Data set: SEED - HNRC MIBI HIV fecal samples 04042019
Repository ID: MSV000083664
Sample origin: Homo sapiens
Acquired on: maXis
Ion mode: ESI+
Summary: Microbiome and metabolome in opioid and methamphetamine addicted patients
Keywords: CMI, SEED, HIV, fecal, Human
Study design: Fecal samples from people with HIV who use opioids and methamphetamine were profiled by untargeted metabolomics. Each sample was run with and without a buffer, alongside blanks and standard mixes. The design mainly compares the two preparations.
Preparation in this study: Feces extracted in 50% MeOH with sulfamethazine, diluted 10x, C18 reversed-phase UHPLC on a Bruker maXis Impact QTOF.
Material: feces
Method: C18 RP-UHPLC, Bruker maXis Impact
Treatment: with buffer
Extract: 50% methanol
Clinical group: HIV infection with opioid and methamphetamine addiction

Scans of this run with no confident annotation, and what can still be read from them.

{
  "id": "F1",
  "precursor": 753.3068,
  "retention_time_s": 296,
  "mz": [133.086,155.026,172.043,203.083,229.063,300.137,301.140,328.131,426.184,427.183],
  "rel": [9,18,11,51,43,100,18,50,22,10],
  "ion": ["","","C7H10NO2S+","","","","","","",""]
}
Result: Tentatively CC(C)C(NC(=O)N(C)Cc1csc(C(C)(O)CO)n1)C(=O)NC(Cc1ccccc1)CC(O)C(Cc1ccccc1)NC(=O)OCc1cncs1 (C37H48N6O7S2, [M+H]+). Class: Carboxylic acids and derivatives.
Ranked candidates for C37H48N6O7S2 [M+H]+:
- CC(C)C(NC(=O)N(C)Cc1csc(C(C)(O)CO)n1)C(=O)NC(Cc1ccccc1)CC(O)C(Cc1ccccc1)NC(=O)OCc1cncs1: 0.63
- CC(C)C(NC(=O)N(C)Cc1csc(C(C)(C)OO)n1)C(=O)NC(Cc1ccccc1)CC(O)C(Cc1ccccc1)NC(=O)OCc1cncs1: 0.08
- none of these: 0.29

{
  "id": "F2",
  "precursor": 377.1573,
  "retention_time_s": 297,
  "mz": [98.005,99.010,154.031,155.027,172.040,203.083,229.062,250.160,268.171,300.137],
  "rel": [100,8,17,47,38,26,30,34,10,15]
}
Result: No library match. Formula: undetermined.

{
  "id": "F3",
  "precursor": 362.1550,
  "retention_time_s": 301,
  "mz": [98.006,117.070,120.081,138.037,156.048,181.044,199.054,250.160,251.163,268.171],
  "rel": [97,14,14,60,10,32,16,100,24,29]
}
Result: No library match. Formula: undetermined. Fragments with one fitting formula: 120.081 C8H10N+, 117.070 C9H9+.

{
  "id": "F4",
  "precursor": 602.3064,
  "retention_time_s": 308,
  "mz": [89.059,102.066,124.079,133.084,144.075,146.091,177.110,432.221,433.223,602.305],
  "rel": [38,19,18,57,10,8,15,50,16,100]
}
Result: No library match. Formula: undetermined. Fragments with one fitting formula: 89.059 C4H9O2+. Possible markers: 89.059 (polyethylene glycol unit).

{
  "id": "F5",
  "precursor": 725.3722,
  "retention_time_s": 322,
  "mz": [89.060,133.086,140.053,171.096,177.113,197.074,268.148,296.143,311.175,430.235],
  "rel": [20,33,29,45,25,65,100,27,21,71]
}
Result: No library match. Formula: undetermined. Fragments with one fitting formula: 89.060 C4H9O2+. Possible markers: 89.060 (polyethylene glycol unit).

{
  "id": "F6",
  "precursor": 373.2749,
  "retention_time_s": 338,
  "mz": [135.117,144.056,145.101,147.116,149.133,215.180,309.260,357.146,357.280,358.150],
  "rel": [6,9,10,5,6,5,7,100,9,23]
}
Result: The ion is C24H37O3+. Much of the strong signal is not assigned to this ion.

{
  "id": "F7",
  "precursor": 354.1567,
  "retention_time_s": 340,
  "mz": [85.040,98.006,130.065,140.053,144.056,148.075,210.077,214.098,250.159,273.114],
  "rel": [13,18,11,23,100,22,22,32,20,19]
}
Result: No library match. Formula: undetermined. Fragments with one fitting formula: 130.065 C9H8N+, 85.040 C3H5N2O+.

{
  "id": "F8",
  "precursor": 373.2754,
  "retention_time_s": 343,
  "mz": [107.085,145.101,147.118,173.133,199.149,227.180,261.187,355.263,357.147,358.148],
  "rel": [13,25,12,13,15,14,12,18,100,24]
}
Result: The ion is C24H37O3+.

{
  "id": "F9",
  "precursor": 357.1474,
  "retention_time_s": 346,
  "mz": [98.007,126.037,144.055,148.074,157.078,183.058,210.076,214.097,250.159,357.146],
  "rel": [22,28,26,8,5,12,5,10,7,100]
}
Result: Ion formula probably C20H17N6O+.

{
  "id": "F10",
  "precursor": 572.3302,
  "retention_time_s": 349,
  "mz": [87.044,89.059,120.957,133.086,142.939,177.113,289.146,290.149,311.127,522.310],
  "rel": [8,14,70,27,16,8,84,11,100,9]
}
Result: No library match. Formula: undetermined. Fragments with one fitting formula: 89.059 C4H9O2+, 87.044 C4H7O2+.

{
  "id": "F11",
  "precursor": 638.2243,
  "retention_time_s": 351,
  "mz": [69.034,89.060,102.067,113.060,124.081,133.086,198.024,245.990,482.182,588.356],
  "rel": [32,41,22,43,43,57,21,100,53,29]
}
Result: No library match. Formula: undetermined. Fragments with one fitting formula: 89.060 C4H9O2+, 69.034 C4H5O+. Possible markers: 89.060 (polyethylene glycol unit).

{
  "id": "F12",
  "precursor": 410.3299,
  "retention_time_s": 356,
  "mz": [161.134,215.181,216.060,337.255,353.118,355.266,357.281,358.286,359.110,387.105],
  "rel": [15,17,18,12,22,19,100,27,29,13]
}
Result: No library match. Formula: undetermined.

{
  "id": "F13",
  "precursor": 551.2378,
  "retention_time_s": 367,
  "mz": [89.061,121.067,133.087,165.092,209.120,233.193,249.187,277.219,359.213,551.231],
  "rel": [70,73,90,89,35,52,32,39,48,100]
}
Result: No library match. Formula: undetermined.

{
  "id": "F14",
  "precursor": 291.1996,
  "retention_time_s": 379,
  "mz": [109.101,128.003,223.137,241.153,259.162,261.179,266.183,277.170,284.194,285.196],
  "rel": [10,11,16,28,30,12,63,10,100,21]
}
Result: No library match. Formula: undetermined. Precursor loses C5H8 to 223.137.

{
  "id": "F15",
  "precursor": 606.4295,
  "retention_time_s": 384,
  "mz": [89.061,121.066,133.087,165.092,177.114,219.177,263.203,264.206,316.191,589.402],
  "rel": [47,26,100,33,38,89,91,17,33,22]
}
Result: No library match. Formula: undetermined. Precursor loses NH3 to 589.402.

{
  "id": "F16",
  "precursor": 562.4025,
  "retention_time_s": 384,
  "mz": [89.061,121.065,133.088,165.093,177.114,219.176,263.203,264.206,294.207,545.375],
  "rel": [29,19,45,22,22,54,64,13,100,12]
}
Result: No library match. Formula: undetermined. Precursor loses NH3 to 545.375. Fragments with one fitting formula: 121.065 C8H9O+.

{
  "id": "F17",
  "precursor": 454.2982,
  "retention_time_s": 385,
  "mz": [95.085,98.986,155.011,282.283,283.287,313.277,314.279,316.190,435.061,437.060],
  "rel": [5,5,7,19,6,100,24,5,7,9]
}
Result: Ion formula probably C22H42N2NaO6+. The selected precursor is its M+1 isotope peak.

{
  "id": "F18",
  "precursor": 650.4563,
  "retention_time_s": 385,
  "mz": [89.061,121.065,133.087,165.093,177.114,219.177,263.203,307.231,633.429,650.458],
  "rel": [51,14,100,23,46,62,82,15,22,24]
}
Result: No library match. Formula: undetermined. Precursor loses NH3 to 633.429. Fragments with one fitting formula: 121.065 C8H9O+.

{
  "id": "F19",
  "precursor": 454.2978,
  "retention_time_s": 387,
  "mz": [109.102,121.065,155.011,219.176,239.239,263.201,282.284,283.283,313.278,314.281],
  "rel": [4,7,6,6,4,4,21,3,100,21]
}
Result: The ion is C22H42N2NaO6+. The selected precursor is its M+1 isotope peak.

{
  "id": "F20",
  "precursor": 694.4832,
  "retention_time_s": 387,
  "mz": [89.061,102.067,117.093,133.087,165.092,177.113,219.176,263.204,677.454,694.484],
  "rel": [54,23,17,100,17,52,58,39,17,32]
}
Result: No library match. Formula: undetermined. Precursor loses NH3 to 677.454. Fragments with one fitting formula: 89.061 C4H9O2+. Possible markers: 89.061 (polyethylene glycol unit).

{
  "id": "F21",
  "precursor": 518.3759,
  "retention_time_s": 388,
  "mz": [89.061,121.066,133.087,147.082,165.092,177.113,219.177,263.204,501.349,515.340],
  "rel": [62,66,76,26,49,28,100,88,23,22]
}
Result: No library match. Formula: undetermined. Precursor loses NH3 to 501.349.

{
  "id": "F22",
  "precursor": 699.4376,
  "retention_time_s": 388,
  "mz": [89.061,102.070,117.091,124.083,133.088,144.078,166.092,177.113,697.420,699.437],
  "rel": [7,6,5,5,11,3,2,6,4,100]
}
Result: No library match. Formula: undetermined. Fragments with one fitting formula: 117.091 C6H13O2+.

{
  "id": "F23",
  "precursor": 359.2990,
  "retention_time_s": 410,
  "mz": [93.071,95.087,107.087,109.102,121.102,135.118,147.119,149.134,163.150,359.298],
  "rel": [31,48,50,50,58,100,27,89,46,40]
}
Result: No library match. Formula: undetermined.

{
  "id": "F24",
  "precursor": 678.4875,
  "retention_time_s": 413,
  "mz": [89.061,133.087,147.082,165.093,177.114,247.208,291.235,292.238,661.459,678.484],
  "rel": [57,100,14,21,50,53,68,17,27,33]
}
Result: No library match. Formula: undetermined. Precursor loses NH3 to 661.459.

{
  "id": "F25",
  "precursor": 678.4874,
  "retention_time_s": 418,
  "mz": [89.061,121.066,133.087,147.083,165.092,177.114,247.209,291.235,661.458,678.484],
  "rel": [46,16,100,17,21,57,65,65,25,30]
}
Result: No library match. Formula: undetermined. Precursor loses NH3 to 661.458.

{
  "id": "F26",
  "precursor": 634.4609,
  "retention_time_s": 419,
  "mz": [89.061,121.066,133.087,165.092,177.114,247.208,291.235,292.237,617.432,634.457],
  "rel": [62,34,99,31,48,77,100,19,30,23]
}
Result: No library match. Formula: undetermined. Precursor loses NH3 to 617.432.

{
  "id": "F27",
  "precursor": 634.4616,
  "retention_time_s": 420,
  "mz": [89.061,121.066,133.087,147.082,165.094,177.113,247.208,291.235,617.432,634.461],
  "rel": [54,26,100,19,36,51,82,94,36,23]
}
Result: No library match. Formula: undetermined. Precursor loses NH3 to 617.432.

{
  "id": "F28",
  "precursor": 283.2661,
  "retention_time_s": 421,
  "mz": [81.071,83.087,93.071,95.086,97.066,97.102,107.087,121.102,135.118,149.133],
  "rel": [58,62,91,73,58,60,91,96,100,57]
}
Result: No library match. Formula: undetermined.

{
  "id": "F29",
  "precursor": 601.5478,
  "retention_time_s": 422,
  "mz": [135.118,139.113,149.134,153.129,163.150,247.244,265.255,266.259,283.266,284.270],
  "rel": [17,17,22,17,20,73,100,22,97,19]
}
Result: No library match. Formula: undetermined.

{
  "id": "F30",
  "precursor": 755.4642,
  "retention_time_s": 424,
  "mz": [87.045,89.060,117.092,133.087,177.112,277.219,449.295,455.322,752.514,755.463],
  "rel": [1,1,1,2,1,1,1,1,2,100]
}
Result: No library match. Formula: undetermined. Fragments with one fitting formula: 117.092 C6H13O2+, 89.060 C4H9O2+, 87.045 C4H7O2+. Possible markers: 89.060 (polyethylene glycol unit).

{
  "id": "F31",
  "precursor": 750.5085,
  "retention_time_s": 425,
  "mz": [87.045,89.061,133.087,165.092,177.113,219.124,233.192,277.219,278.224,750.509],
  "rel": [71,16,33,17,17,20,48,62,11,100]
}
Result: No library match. Formula: undetermined.

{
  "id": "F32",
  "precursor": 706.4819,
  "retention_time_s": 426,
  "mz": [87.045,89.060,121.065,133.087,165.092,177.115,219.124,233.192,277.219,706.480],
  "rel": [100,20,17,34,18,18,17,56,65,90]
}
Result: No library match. Formula: undetermined. Fragments with one fitting formula: 165.092 C10H13O2+, 121.065 C8H9O+, 89.060 C4H9O2+. Possible markers: 89.060 (polyethylene glycol unit).

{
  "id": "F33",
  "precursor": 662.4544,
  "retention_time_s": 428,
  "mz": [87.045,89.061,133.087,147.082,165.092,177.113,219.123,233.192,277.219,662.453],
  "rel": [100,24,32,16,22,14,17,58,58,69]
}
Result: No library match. Formula: undetermined. Fragments with one fitting formula: 165.092 C10H13O2+.

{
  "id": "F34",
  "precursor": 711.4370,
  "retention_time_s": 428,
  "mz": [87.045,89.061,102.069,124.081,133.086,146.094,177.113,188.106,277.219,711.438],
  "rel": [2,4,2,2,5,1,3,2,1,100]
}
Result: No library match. Formula: undetermined. Fragments with one fitting formula: 87.045 C4H7O2+.
